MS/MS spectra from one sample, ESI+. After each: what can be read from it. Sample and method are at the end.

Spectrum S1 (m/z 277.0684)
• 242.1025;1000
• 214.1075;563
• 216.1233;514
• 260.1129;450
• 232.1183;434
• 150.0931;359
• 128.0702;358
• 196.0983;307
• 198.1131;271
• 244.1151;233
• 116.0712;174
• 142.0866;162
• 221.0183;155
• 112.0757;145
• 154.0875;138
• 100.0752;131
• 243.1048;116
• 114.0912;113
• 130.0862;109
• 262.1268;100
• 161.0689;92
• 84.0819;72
Low-mass fragments fit 142.0866 C7H12NO2+, 116.0712 C5H10NO2+. No formula scored well. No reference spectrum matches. Retention 0.3 min.

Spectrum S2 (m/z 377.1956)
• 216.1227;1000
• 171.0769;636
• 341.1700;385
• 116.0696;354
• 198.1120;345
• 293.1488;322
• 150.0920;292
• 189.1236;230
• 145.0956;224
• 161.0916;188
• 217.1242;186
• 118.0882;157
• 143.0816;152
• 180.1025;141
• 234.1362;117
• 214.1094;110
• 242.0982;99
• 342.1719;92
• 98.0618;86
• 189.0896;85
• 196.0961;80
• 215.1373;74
Low-mass fragments fit 161.0916 C6H13N2O3+, 150.0920 C9H12NO+, 116.0696 C5H10NO2+. No formula scored well. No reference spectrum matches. Retention 0.5 min.

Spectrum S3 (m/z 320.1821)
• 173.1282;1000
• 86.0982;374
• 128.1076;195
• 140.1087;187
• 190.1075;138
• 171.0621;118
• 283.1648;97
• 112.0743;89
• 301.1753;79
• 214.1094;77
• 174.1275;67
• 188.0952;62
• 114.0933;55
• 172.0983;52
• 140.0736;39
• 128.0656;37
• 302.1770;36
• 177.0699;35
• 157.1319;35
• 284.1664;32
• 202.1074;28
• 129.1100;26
Low-mass fragments fit 128.1076 C7H14NO+. No formula scored well. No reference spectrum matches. Retention 0.6 min.

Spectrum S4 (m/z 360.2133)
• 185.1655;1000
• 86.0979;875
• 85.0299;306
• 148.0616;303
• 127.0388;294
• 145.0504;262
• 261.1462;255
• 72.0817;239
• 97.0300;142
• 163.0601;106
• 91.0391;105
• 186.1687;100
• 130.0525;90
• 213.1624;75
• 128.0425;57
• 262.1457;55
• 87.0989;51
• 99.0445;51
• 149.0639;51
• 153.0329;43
C16H30N3O6+; most likely C16H29N3O6 as [M+H]+. No structure assigned. Estimated probability 0.99. Retention 0.7 min.
Ranked candidates for C16H29N3O6 [M+H]+: Leu-Val-Glu, CC(C)CC(N)C(=O)NC(C(=O)NC(CCC(=O)O)C(=O)O)C(C)C (0.07); Ile-Val-Glu, CCC(C)C(N)C(=O)NC(C(=O)NC(CCC(=O)O)C(=O)O)C(C)C (0.04); none of these (0.89)
Assigned peaks: 72.0817: C4H10N+; 91.0391: C3H7O3+; 99.0445: C5H7O2+; 127.0388: C6H7O3+; 145.0504: C6H9O4+; 163.0601: C6H11O5+; 185.1655: C10H21N2O+; 261.1462: C11H21N2O5+ (C5H9NO lost)

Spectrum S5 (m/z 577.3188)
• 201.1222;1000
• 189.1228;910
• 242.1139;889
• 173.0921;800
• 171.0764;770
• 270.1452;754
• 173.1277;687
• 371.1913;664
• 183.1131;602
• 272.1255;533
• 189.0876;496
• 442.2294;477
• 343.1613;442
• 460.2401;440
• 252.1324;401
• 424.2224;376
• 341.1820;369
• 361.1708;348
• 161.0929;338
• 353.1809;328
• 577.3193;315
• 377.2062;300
[M+H]+ of C24H44N6O10; probably CC(NC(=O)C(NC(=O)C(CO)NC(=O)C(NC(=O)C(N)C(C)C)C(C)O)C(C)O)C(=O)NC(C(=O)O)C(C)C or a near isomer. Estimated probability 0.70. Retention 1.2 min.
Ranked candidates for C24H44N6O10 [M+H]+: CC(NC(=O)C(NC(=O)C(CO)NC(=O)C(NC(=O)C(N)C(C)C)C(C)O)C(C)O)C(=O)NC(C(=O)O)C(C)C (0.70); none of these (0.30)
Assigned peaks: 161.0929: C6H13N2O3+; 171.0764: C7H11N2O3+; 173.0921: C7H13N2O3+; 173.1277: C8H17N2O2+; 183.1131: C9H15N2O2+; 189.1228: C8H17N2O3+; 242.1139: C10H16N3O4+; 270.1452: C12H20N3O4+; 361.1708: C14H25N4O7+; 424.2224: C21H32N2O7+•; 442.2294: C19H32N5O7+; 460.2401: C19H34N5O8+; 577.3193: C24H45N6O10+ precursor

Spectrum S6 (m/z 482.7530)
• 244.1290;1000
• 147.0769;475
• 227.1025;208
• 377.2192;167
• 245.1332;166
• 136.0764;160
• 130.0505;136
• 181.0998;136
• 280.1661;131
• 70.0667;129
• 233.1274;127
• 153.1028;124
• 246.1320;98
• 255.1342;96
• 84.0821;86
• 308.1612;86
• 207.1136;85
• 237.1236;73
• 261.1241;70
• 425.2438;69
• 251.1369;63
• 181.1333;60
Low-mass fragments fit 153.1028 C8H13N2O+, 136.0764 C8H10NO+, 130.0505 C5H8NO3+. No formula scored well. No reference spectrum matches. Retention 2.9 min.

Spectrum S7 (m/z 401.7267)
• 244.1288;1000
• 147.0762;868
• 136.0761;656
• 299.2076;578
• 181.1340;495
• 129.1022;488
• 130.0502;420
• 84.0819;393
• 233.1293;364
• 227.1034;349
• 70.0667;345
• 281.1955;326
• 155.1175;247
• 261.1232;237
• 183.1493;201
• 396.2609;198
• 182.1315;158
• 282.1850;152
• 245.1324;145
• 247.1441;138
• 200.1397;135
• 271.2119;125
Low-mass fragments fit 147.0762 C5H11N2O3+, 136.0761 C8H10NO+, 130.0502 C5H8NO3+. No formula scored well. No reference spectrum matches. Retention 2.9 min.

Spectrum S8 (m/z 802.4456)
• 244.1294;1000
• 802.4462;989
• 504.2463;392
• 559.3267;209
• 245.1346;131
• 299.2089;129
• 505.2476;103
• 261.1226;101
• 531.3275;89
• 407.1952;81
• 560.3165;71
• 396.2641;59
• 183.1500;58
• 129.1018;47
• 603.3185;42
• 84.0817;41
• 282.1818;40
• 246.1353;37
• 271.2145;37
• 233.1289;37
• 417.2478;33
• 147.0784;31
Tentatively CC(NC(=O)C(N)CCCCN)C(=O)NC(C(=O)N1CCCC1C(=O)NC(Cc1ccc(O)cc1)C(=O)N1CCCC1C(=O)NC(CCC(N)=O)C(=O)O)C(C)C or a related isomer (C38H59N9O10, [M+H]+). Estimated probability 0.51. Retention 2.9 min.
Ranked candidates for C38H59N9O10 [M+H]+: CC(NC(=O)C(N)CCCCN)C(=O)NC(C(=O)N1CCCC1C(=O)NC(Cc1ccc(O)cc1)C(=O)N1CCCC1C(=O)NC(CCC(N)=O)C(=O)O)C(C)C (0.51); CC(N)C(=O)NC(CCCCN)C(=O)NC(C(=O)N1CCCC1C(=O)NC(Cc1ccc(O)cc1)C(=O)N1CCCC1C(=O)NC(CCC(N)=O)C(=O)O)C(C)C (in silico) (0.04); none of these (0.45)
Assigned peaks: 84.0817: C5H10N+; 129.1018: C6H13N2O+; 183.1500: C10H19N2O+; 261.1226: C14H17N2O3+; 282.1818: C14H24N3O3+; 299.2089: C14H27N4O3+; 802.4462: C38H60N9O10+ precursor

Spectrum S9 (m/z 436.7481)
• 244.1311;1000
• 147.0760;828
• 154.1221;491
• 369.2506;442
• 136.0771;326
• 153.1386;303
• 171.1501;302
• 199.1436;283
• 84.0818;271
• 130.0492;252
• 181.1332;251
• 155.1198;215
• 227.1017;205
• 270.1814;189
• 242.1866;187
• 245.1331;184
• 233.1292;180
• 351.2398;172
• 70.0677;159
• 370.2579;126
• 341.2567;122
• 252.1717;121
Low-mass fragments fit 171.1501 C9H19N2O+, 153.1386 C9H17N2+, 147.0760 C5H11N2O3+, 130.0492 C5H8NO3+, 84.0818 C5H10N+. No formula scored well. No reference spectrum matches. Retention 3.1 min.

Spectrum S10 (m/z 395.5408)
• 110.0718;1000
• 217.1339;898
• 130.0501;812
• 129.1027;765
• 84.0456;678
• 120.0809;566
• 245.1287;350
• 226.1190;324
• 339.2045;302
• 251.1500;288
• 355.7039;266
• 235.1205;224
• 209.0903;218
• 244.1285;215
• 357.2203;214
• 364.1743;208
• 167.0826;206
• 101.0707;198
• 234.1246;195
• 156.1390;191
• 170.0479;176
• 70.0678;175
Low-mass fragments fit 156.1390 C9H18NO+, 130.0501 C5H8NO3+, 129.1027 C6H13N2O+, 120.0809 C8H10N+, 101.0707 C4H9N2O+. No formula scored well. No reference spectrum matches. Retention 3.2 min.

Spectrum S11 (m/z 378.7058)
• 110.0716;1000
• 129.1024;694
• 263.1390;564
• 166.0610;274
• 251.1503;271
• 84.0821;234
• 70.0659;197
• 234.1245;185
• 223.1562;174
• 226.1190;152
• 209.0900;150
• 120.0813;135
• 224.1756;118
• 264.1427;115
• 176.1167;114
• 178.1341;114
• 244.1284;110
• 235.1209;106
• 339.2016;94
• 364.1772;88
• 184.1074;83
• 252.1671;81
Low-mass fragments fit 120.0813 C8H10N+, 70.0659 C4H8N+. No formula scored well. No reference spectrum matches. Retention 3.2 min.

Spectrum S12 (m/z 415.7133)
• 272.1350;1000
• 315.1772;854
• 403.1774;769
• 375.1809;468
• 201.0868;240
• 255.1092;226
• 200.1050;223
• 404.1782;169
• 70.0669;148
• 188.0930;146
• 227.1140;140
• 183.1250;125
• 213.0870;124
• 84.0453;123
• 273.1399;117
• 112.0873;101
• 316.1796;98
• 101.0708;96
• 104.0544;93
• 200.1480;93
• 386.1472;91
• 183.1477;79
Low-mass fragments fit 101.0708 C4H9N2O+, 84.0453 C4H6NO+. No formula scored well. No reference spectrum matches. Retention 3.3 min.

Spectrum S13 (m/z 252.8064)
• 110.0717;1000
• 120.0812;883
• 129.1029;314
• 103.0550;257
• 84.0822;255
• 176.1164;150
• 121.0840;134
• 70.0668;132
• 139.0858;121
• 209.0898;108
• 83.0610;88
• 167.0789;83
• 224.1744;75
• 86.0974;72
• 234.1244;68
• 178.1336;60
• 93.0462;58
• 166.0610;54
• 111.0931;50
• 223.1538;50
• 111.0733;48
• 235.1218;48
No formula scored well. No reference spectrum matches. Retention 3.3 min.

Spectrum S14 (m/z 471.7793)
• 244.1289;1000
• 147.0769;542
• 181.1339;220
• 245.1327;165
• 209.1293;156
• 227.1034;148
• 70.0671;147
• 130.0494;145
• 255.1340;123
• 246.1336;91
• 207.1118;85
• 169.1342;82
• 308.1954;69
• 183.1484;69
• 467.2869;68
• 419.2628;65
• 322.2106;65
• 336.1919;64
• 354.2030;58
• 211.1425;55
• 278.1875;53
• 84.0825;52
Low-mass fragments fit 169.1342 C9H17N2O+, 130.0494 C5H8NO3+. No formula scored well. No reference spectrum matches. Retention 3.4 min.

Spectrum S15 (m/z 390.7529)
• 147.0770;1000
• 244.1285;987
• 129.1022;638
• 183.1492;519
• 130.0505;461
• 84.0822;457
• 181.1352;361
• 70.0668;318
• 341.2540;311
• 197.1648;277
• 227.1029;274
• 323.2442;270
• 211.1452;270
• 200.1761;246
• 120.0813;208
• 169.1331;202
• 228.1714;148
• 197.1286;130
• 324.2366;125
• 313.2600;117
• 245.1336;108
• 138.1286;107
Low-mass fragments fit 138.1286 C9H16N+, 130.0505 C5H8NO3+, 120.0813 C8H10N+. No formula scored well. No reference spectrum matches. Retention 3.4 min.

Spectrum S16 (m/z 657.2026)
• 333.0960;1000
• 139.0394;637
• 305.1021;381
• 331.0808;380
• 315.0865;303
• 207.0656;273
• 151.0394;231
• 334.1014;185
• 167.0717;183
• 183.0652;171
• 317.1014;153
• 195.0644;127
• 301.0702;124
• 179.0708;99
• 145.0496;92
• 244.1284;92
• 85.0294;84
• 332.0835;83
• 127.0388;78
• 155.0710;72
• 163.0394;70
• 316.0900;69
C29H37O17+; most likely C29H36O17 as [M+H]+. No structure assigned. Estimated probability 0.76. Retention 3.4 min.
Ranked candidates for C29H36O17 [M+H]+: COc1cc(C2=C(OC3OC(CO)C(O)C(O)C3O)Cc3c(cc(O)cc3OC3OC(CO)C(O)C(O)C3O)O2)cc(OC)c1O (0.14); COc1cc(C2Oc3cc(O)cc(O)c3C=C2OC2OC(CO)C(O)C(O)C2OC2OC(CO)C(O)C(O)C2O)cc(OC)c1O (0.04); COc1cc(C2Oc3cc(O)cc(O)c3C=C2OC2OC(COC3OC(CO)C(O)C(O)C3O)C(O)C(O)C2O)cc(OC)c1O (0.04); none of these (0.78)
Assigned peaks: 85.0294: C4H5O2+; 127.0388: C6H7O3+; 139.0394: C7H7O3+; 145.0496: C6H9O4+; 151.0394: C8H7O3+; 155.0710: C8H11O3+; 163.0394: C9H7O3+; 179.0708: C10H11O3+; 183.0652: C9H11O4+; 195.0644: C10H11O4+; 207.0656: C11H11O4+; 301.0702: C16H13O6+; 305.1021: C16H17O6+; 315.0865: C17H15O6+; 317.1014: C17H17O6+; 331.0808: C17H15O7+; 333.0960: C17H17O7+

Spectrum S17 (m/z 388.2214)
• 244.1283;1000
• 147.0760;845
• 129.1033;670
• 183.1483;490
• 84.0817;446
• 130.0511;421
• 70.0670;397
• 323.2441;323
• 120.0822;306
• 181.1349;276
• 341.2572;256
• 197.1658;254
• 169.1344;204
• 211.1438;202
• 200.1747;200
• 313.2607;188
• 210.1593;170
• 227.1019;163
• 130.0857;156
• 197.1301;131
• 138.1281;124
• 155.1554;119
Low-mass fragments fit 169.1344 C9H17N2O+, 147.0760 C5H11N2O3+, 138.1281 C9H16N+, 84.0817 C5H10N+. No formula scored well. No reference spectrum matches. Retention 3.4 min.

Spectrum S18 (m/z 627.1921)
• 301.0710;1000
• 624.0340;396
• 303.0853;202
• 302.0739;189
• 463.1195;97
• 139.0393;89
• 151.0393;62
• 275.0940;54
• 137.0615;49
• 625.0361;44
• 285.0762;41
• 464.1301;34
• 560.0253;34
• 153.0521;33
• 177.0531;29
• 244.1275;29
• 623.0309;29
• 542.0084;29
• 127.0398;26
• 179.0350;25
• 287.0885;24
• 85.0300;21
C28H35O16+; most likely C28H34O16 as [M+H]+. No structure assigned. A better scan would help confirm this. Estimated probability 0.91. Retention 3.5 min.
Ranked candidates for C28H34O16 [M+H]+: COc1ccc(C2Oc3cc(OC4OC(CO)C(O)C(O)C4OC4OC(C)C(O)C(O)C4O)cc(O)c3C(=O)C2O)cc1O (0.07); COc1cc(C2Oc3cc(O)cc(O)c3C(=O)C2OC2OC(COC3OC(C)C(O)C(O)C3O)C(O)C(O)C2O)ccc1O (0.03); none of these (0.90)
Assigned peaks: 139.0393: C7H7O3+; 151.0393: C8H7O3+; 285.0762: C16H13O5+; 301.0710: C16H13O6+; 303.0853: C16H15O6+

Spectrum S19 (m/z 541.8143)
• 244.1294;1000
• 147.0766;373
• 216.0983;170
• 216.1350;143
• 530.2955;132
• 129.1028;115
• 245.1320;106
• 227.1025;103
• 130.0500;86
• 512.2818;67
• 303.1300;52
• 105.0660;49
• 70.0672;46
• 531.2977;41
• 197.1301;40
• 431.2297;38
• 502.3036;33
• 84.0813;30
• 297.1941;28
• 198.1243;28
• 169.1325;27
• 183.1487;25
Low-mass fragments fit 130.0500 C5H8NO3+, 129.1028 C6H13N2O+. No formula scored well. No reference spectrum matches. Retention 3.5 min.

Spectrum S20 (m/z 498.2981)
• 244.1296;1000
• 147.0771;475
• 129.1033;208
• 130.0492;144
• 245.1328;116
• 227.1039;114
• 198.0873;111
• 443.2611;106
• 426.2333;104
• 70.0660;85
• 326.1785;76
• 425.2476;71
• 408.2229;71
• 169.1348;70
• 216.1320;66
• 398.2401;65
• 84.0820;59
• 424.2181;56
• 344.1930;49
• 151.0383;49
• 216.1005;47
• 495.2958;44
Low-mass fragments fit 130.0492 C5H8NO3+, 129.1033 C6H13N2O+, 70.0660 C4H8N+. No formula scored well. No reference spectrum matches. Retention 3.5 min.

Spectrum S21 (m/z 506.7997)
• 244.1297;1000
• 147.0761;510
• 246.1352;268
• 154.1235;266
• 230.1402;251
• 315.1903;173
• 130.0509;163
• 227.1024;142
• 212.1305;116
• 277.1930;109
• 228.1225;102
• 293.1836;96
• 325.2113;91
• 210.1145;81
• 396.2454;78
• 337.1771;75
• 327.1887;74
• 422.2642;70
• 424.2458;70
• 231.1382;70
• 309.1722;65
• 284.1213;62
Low-mass fragments fit 154.1235 C9H16NO+, 147.0761 C5H11N2O3+. No formula scored well. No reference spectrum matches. Retention 3.5 min.

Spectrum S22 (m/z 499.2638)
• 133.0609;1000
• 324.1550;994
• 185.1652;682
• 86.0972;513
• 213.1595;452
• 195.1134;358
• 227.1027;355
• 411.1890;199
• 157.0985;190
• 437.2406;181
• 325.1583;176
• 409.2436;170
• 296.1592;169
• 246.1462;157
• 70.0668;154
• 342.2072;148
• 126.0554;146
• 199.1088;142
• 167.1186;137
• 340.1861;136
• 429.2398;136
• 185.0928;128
Low-mass fragments fit 167.1186 C9H15N2O+, 126.0554 C6H8NO2+, 86.0972 C5H12N+. No formula scored well. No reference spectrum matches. Retention 3.6 min.

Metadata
Source given for the study: food metagenome
MS platform: maXis
Sample metadata: method: dilution 1x; material: blueberry kefir
Project: GFOP - subsets - Qemistree
